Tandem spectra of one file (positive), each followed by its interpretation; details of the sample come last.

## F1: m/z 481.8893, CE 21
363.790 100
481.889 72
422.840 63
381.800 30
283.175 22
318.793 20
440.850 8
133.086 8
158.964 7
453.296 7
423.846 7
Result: Reads as inorganic or metal-containing ion. Estimated probability 0.80. The spectrum may be mixed. Elutes at 19.5 min.

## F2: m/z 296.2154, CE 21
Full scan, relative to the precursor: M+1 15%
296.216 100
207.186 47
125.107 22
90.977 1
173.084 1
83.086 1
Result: Tentative formulas, best first: C16H30N3S+ (score 0.78, explains 87%). Under C16H30N3S+: fragment formulas: 207.186 C13H23N2+, 125.107 C7H13N2+. Elutes at 19.5 min.

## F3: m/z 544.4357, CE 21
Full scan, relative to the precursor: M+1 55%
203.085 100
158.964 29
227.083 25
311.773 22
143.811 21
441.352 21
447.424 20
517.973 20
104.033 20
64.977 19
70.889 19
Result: Tentative formulas, best first: C34H58NO4+ (score 0.16, explains 26%). Elutes at 19.5 min.

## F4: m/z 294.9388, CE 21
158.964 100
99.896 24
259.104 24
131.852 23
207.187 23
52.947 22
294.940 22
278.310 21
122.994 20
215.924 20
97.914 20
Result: Reads as inorganic or metal-containing ion. Estimated probability 0.65. Elutes at 19.5 min.

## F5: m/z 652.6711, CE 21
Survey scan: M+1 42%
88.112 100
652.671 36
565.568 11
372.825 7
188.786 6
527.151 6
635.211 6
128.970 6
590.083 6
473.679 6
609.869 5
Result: Tentative formulas, best first: C41H86N3O2+ (score 0.22, explains 40%). Elutes at 19.6 min.

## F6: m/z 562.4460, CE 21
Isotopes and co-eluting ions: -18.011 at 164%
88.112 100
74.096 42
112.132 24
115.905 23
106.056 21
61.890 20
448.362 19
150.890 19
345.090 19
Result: Tentative formulas, best first: C34H60NO5+ (score 0.13, explains 34%). Elutes at 19.6 min.

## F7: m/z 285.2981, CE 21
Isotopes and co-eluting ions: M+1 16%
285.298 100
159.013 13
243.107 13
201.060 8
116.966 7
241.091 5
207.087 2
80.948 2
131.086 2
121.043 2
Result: Ion formula probably C18H38NO+. What was isolated is the M+1 isotope of that ion. Elutes at 19.6 min.

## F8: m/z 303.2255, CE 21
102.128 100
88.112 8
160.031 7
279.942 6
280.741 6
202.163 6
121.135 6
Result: No annotation. Elutes at 19.7 min.

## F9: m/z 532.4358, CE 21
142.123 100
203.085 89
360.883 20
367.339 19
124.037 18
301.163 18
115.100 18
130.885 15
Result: Tentative formulas, best first: C33H58NO4+ (score 0.83, explains 43%). Under C33H58NO4+: main product ions: 203.085 C16H11+, 142.123 C8H16NO+. The spectrum may be mixed. Elutes at 19.7 min.

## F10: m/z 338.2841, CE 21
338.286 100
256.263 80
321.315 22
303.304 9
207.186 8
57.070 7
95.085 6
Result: Unknown. The spectrum may be mixed. Elutes at 19.8 min.

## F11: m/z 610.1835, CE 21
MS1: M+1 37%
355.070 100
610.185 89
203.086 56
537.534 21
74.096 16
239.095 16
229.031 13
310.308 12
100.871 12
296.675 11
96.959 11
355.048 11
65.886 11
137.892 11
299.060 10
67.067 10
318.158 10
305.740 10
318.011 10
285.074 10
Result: Reads as siloxane background ion. A better scan would help confirm this. Estimated probability 0.93. Elutes at 19.8 min.

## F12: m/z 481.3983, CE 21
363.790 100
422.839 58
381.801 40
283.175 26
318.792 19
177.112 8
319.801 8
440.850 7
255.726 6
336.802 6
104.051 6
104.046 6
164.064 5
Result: Ion formula probably C28H53N2O4+. This ion alone may not settle the call. Much of the strong signal is not assigned to this ion. The spectrum may be mixed. Elutes at 19.8 min.

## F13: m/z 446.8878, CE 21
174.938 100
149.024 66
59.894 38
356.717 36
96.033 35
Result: Reads as inorganic or metal-containing ion. Estimated probability 0.65. The spectrum may be mixed. Elutes at 19.9 min.

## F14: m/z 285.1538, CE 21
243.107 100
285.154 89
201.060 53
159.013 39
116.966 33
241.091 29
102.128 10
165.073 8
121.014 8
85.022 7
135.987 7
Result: Precursor loses C3H6 to 243.107. The spectrum may be mixed. Elutes at 19.9 min.

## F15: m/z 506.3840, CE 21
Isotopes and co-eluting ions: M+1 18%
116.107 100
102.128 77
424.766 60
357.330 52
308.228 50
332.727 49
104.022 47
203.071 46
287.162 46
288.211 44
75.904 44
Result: Composition C30H52NO5+; not identified further. A better scan would help confirm this. Much of the strong signal is not assigned to this ion. Elutes at 19.9 min.

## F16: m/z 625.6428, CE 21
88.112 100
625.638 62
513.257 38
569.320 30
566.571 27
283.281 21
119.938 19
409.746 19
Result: No annotation. The spectrum may be mixed. Elutes at 19.9 min.

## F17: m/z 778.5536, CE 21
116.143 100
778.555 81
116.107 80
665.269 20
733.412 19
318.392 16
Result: Unknown. The spectrum may be mixed. Elutes at 20.0 min.

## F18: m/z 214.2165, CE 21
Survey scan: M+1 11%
214.217 100 C13H28NO+ (precursor)
154.159 31 C10H20N+ loss of C3H8O
158.027 4
141.001 2
47.929 1
140.040 1
101.966 1
77.900 1
137.040 1
52.948 1
63.887 1
Result: Composition C13H28NO+; not identified further. A better scan would help confirm this. Estimated probability 0.97. Elutes at 20.1 min.

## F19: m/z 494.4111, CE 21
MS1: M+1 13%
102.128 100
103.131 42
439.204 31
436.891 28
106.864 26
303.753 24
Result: Ion formula probably C30H54NO4+. What was isolated is the M+2 isotope of that ion. Elutes at 20.1 min.

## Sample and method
Organism or sample type: Homo sapiens; human cytomegalovirus
Instrument: Thermo Orbitrap Exploris 240
Preparation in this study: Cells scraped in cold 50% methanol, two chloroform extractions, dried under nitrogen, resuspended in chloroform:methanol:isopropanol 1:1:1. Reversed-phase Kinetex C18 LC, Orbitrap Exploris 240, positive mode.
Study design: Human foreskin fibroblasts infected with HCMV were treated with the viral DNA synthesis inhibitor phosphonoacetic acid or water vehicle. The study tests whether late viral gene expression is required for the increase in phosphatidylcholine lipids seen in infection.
Method: positive mode, reversed phase C18
Material: cultured primary fibroblast cells
Treatment: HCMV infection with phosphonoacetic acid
Time: 72 hours post infection
Strain: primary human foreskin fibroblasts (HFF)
Dose: 100 ug/mL
Data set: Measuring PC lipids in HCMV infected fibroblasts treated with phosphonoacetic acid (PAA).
